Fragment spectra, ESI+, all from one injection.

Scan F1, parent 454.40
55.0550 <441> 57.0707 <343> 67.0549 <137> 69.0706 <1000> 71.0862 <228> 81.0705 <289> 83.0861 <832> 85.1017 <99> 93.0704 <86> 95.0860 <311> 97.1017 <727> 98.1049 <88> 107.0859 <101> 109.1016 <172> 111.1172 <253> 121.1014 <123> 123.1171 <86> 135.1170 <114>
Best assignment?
By mass alone: 123.1171 C9H15+, 111.1172 C8H15+, 109.1016 C8H13+, 107.0859 C8H11+, 97.1017 C7H13+, 95.0860 C7H11+, 93.0704 C7H9+, 85.1017 C6H13+, 83.0861 C6H11+, 81.0705 C6H9+, 71.0862 C5H11+. Formula: undetermined. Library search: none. Retention 480 s.

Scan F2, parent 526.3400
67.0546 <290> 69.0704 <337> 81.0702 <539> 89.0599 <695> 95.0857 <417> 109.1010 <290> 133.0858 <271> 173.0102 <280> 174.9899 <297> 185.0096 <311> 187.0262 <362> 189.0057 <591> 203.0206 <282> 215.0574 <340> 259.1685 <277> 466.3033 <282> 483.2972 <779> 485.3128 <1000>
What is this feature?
By mass alone: 109.1010 C8H13+, 95.0857 C7H11+, 89.0599 C4H9O2+, 81.0702 C6H9+, 69.0704 C5H9+, 67.0546 C5H7+. Often a marker: 89.0599 (polyethylene glycol unit); isomers are possible. Formula: undetermined. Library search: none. Retention 468 s.

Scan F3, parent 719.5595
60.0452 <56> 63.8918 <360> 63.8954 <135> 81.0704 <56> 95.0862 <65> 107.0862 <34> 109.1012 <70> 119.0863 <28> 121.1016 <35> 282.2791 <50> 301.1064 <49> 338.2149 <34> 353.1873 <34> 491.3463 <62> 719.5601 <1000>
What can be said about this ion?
By mass alone: 109.1012 C8H13+, 107.0862 C8H11+, 95.0862 C7H11+, 81.0704 C6H9+. Formula: undetermined. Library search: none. Retention 461 s.

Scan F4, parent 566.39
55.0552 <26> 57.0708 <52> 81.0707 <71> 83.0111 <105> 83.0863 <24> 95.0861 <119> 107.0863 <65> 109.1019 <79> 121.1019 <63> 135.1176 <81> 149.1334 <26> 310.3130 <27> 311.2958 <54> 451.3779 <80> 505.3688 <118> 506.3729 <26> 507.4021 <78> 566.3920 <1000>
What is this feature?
By mass alone: 109.1019 C8H13+, 95.0861 C7H11+. Formula: undetermined. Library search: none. Retention 475 s.

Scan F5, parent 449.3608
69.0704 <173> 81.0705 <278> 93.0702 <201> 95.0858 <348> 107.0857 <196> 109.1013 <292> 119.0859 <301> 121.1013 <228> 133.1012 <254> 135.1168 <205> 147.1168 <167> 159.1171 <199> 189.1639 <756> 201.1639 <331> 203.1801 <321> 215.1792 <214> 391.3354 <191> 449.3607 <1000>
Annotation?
By mass alone: 159.1171 C12H15+, 147.1168 C11H15+, 119.0859 C9H11+, 109.1013 C8H13+, 107.0857 C8H11+, 95.0858 C7H11+, 93.0702 C7H9+, 81.0705 C6H9+, 69.0704 C5H9+. Formula: undetermined. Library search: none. Retention 480 s.

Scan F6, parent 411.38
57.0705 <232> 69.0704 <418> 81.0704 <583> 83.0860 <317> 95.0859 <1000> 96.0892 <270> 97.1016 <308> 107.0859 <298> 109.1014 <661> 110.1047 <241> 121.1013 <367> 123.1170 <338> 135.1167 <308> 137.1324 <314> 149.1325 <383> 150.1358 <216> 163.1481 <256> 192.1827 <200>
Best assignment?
By mass alone: 163.1481 C12H19+, 149.1325 C11H17+, 137.1324 C10H17+, 123.1170 C9H15+, 109.1014 C8H13+, 107.0859 C8H11+, 97.1016 C7H13+, 95.0859 C7H11+, 83.0860 C6H11+, 81.0704 C6H9+, 69.0704 C5H9+, 57.0705 C4H9+. Formula: undetermined. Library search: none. Retention 474 s.

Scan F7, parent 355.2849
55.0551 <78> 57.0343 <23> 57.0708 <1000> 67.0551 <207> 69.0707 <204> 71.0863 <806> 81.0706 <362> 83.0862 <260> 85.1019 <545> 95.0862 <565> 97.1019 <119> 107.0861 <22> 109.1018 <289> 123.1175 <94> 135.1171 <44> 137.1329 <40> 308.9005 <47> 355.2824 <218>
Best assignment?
By mass alone: 123.1175 C9H15+, 109.1018 C8H13+, 97.1019 C7H13+, 95.0862 C7H11+. Formula: undetermined. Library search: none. Retention 472 s.

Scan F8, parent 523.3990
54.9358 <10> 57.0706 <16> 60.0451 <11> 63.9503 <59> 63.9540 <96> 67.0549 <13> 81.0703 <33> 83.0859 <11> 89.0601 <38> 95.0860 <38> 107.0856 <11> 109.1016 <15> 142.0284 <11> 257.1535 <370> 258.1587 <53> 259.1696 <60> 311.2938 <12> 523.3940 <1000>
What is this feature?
By mass alone: 95.0860 C7H11+, 89.0601 C4H9O2+, 81.0703 C6H9+. Formula: undetermined. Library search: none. Retention 461 s.

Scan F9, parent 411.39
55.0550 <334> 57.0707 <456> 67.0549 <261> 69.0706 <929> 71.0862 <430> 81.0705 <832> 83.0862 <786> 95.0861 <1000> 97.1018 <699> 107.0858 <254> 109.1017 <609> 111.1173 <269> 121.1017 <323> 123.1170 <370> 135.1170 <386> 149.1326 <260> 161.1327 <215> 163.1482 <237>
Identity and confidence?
By mass alone: 163.1482 C12H19+, 161.1327 C12H17+, 149.1326 C11H17+, 123.1170 C9H15+, 111.1173 C8H15+, 109.1017 C8H13+, 107.0858 C8H11+, 97.1018 C7H13+, 95.0861 C7H11+, 83.0862 C6H11+, 81.0705 C6H9+, 67.0549 C5H7+. Formula: undetermined. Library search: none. Retention 467 s.

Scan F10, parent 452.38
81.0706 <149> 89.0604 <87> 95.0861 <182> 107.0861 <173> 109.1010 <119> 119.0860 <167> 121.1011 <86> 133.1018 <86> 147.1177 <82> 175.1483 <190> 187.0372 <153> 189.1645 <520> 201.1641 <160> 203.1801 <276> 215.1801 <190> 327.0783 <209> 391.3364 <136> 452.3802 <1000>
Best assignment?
By mass alone: 119.0860 C9H11+, 109.1010 C8H13+, 107.0861 C8H11+, 95.0861 C7H11+, 89.0604 C4H9O2+, 81.0706 C6H9+. Often a marker: 89.0604 (polyethylene glycol unit); isomers are possible. Formula: undetermined. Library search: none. Retention 467 s.

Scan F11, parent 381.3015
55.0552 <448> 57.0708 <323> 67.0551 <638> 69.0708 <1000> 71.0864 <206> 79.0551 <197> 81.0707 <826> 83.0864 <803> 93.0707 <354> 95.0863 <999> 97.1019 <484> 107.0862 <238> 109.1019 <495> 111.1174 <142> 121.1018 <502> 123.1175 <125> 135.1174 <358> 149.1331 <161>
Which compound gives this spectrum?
By mass alone: 149.1331 C11H17+, 123.1175 C9H15+, 111.1174 C8H15+, 109.1019 C8H13+, 107.0862 C8H11+. Formula: undetermined. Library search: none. Retention 475 s.

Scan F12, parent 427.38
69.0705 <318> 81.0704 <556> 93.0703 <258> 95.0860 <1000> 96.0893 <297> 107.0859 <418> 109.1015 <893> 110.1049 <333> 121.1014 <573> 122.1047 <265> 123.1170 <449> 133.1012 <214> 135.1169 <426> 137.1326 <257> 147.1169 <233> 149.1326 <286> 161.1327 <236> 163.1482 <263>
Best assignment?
By mass alone: 163.1482 C12H19+, 161.1327 C12H17+, 149.1326 C11H17+, 147.1169 C11H15+, 137.1326 C10H17+, 123.1170 C9H15+, 109.1015 C8H13+, 107.0859 C8H11+, 95.0860 C7H11+, 93.0703 C7H9+, 81.0704 C6H9+, 69.0705 C5H9+. Formula: undetermined. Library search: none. Retention 471 s.

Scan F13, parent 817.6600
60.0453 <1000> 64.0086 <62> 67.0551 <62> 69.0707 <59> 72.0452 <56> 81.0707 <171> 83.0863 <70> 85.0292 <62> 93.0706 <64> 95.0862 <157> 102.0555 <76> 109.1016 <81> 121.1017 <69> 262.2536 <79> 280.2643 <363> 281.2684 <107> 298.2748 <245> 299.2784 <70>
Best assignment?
A weak lead: HexCer 40:1;O4, C46H89NO10, [M+H]+. What was isolated is the M+1 isotope of that ion. Estimated probability 0.65. Retention 481 s.

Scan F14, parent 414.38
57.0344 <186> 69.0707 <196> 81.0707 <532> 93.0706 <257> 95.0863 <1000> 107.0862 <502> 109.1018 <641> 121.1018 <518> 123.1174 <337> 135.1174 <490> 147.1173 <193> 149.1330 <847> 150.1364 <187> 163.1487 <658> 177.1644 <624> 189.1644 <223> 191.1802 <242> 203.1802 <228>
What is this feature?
Tentative composition C29H49O+. What was isolated is the M+1 isotope of that ion. Estimated probability 0.64. Retention 470 s.

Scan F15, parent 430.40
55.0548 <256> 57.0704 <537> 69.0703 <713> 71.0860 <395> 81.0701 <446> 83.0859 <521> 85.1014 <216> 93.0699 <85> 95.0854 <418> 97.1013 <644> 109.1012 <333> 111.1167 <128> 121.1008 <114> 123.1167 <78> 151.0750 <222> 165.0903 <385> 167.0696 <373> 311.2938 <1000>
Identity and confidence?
By mass alone: 123.1167 C9H15+, 111.1167 C8H15+, 109.1012 C8H13+, 97.1013 C7H13+, 95.0854 C7H11+, 93.0699 C7H9+, 85.1014 C6H13+, 83.0859 C6H11+, 81.0701 C6H9+, 71.0860 C5H11+, 69.0703 C5H9+, 57.0704 C4H9+, 55.0548 C4H7+. Formula: undetermined. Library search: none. Retention 468 s.

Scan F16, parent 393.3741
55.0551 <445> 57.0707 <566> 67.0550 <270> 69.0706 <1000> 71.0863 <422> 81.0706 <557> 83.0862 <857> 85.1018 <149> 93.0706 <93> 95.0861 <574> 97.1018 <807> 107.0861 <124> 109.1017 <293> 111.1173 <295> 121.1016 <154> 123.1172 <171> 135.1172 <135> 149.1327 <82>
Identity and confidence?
By mass alone: 149.1327 C11H17+, 123.1172 C9H15+, 111.1173 C8H15+, 109.1017 C8H13+, 107.0861 C8H11+, 97.1018 C7H13+, 95.0861 C7H11+, 93.0706 C7H9+, 85.1018 C6H13+, 83.0862 C6H11+, 81.0706 C6H9+. Formula: undetermined. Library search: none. Retention 466 s.

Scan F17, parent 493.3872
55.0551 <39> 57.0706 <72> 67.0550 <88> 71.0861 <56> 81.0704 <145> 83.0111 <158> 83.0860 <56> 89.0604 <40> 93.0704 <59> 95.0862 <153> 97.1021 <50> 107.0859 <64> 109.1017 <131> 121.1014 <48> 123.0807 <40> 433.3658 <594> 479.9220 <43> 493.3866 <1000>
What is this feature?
By mass alone: 123.0807 C8H11O+, 109.1017 C8H13+, 107.0859 C8H11+, 95.0862 C7H11+, 93.0704 C7H9+, 83.0860 C6H11+, 81.0704 C6H9+, 71.0861 C5H11+. Formula: undetermined. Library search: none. Retention 480 s.

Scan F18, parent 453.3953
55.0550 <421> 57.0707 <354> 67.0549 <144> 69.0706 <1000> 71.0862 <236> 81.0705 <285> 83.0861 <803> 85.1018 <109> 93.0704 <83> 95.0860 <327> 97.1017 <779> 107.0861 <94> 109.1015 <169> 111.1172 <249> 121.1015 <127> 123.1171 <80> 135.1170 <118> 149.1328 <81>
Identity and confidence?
By mass alone: 149.1328 C11H17+, 123.1171 C9H15+, 111.1172 C8H15+, 109.1015 C8H13+, 107.0861 C8H11+, 97.1017 C7H13+, 95.0860 C7H11+, 93.0704 C7H9+, 85.1018 C6H13+, 83.0861 C6H11+, 81.0705 C6H9+. Formula: undetermined. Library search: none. Retention 480 s.

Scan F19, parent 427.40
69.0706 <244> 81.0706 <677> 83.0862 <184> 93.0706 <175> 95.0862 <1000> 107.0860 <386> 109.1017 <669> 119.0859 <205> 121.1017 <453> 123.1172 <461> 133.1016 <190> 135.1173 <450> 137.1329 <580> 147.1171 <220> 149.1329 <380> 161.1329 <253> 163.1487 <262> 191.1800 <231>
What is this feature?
By mass alone: 163.1487 C12H19+, 161.1329 C12H17+, 149.1329 C11H17+, 147.1171 C11H15+, 137.1329 C10H17+, 123.1172 C9H15+, 119.0859 C9H11+, 109.1017 C8H13+, 107.0860 C8H11+, 95.0862 C7H11+, 93.0706 C7H9+, 83.0862 C6H11+. Formula: undetermined. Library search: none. Retention 477 s.

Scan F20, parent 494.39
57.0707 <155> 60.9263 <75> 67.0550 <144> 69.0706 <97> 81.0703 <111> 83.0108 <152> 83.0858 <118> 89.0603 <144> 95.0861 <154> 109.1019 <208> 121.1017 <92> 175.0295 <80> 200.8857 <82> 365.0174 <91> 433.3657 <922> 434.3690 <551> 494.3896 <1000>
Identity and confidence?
By mass alone: 109.1019 C8H13+, 95.0861 C7H11+, 89.0603 C4H9O2+, 83.0858 C6H11+, 81.0703 C6H9+. Often a marker: 89.0603 (polyethylene glycol unit); isomers are possible. Formula: undetermined. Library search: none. Retention 480 s.

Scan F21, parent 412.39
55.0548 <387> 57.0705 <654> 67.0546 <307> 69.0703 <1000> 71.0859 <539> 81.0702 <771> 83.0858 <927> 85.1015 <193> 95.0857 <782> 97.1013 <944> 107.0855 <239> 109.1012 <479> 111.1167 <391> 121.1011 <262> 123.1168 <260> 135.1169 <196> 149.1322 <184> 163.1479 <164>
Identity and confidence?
By mass alone: 163.1479 C12H19+, 149.1322 C11H17+, 123.1168 C9H15+, 111.1167 C8H15+, 109.1012 C8H13+, 107.0855 C8H11+, 97.1013 C7H13+, 95.0857 C7H11+, 85.1015 C6H13+, 83.0858 C6H11+, 81.0702 C6H9+, 71.0859 C5H11+, 69.0703 C5H9+, 67.0546 C5H7+, 57.0705 C4H9+, 55.0548 C4H7+. Formula: undetermined. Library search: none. Retention 467 s.

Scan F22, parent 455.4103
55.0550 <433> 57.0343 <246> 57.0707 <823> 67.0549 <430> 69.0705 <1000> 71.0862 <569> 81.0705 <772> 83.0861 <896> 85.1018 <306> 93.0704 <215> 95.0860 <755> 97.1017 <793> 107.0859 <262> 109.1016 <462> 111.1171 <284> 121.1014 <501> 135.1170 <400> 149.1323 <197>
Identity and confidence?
By mass alone: 149.1323 C11H17+, 111.1171 C8H15+, 109.1016 C8H13+, 107.0859 C8H11+, 97.1017 C7H13+, 95.0860 C7H11+, 93.0704 C7H9+, 85.1018 C6H13+, 83.0861 C6H11+, 81.0705 C6H9+, 71.0862 C5H11+, 69.0705 C5H9+. Formula: undetermined. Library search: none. Retention 485 s.

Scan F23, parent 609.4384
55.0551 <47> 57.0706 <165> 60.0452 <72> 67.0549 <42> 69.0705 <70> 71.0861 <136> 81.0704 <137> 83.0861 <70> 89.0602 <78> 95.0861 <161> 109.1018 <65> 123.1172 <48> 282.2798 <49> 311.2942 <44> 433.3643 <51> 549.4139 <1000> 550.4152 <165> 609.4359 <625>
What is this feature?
By mass alone: 109.1018 C8H13+, 95.0861 C7H11+, 89.0602 C4H9O2+, 83.0861 C6H11+, 81.0704 C6H9+, 71.0861 C5H11+, 69.0705 C5H9+. Formula: undetermined. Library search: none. Retention 485 s.

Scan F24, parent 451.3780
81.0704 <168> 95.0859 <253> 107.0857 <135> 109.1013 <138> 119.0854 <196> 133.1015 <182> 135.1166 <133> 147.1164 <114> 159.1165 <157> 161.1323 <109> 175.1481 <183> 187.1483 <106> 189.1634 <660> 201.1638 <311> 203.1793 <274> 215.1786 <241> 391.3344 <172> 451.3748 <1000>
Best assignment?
By mass alone: 161.1323 C12H17+, 159.1165 C12H15+, 147.1164 C11H15+, 119.0854 C9H11+, 109.1013 C8H13+, 107.0857 C8H11+, 95.0859 C7H11+, 81.0704 C6H9+. Formula: undetermined. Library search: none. Retention 466 s.

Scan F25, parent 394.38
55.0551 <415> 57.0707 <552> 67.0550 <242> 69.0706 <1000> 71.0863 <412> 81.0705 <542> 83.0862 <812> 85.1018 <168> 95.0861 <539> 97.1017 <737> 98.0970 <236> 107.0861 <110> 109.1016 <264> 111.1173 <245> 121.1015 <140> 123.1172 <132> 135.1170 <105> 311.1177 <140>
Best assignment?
By mass alone: 123.1172 C9H15+, 111.1173 C8H15+, 109.1016 C8H13+, 107.0861 C8H11+, 98.0970 C6H12N+, 97.1017 C7H13+, 95.0861 C7H11+, 85.1018 C6H13+, 83.0862 C6H11+, 81.0705 C6H9+. Formula: undetermined. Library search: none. Retention 467 s.

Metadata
Sample origin: Euphorbiaceae
MS platform: Q-Exactive Plus
Preparation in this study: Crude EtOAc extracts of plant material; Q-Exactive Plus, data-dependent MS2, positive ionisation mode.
Setting: New Caledonia
Material: plant crude extract
Method: Q-Exactive Plus, ddMS2, positive mode
Extract: ethyl acetate
Data set: New Caledonian Euphorbiaceae part1
MassIVE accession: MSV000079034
